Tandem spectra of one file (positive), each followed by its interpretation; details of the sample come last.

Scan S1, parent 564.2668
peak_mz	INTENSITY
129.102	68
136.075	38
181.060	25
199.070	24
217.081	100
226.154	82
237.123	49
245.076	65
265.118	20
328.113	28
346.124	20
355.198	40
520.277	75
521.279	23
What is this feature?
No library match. No formula scored well. Precursor loses CO2 to 520.277. Small ions: 136.075 C8H10NO+, 129.102 C6H13N2O+. RT = 3.3 min

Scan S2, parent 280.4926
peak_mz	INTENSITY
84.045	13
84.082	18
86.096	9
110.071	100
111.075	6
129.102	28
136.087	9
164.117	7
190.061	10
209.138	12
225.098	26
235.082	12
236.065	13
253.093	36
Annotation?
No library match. No formula scored well. RT = 2.6 min

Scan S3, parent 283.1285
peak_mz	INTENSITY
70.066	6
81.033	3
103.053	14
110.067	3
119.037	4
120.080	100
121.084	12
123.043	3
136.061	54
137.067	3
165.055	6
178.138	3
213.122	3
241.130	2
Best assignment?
Ion formula probably C13H19N2O5+. This ion alone may not settle the call. (p = 0.76). RT = 0.5 min.
Peaks: m/z 120.080 C8H10N+ | m/z 103.053 C8H7+

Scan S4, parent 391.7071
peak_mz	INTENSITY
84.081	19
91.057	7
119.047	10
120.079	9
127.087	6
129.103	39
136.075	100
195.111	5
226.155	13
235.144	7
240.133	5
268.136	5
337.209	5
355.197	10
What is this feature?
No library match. No formula scored well. Small ions: 136.075 C8H10NO+, 120.079 C8H10N+, 84.081 C5H10N+. RT = 2.9 min

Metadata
Source: Homo sapiens
MS platform: impact
This injection: clinical group: Crohn's disease; material: feces; treatment: surgery (ileocolonic resection or colectomy)
Title: SEED Grants - IBD Fecal
Keywords: GNPS, IBD, Fecal, Metabolomics
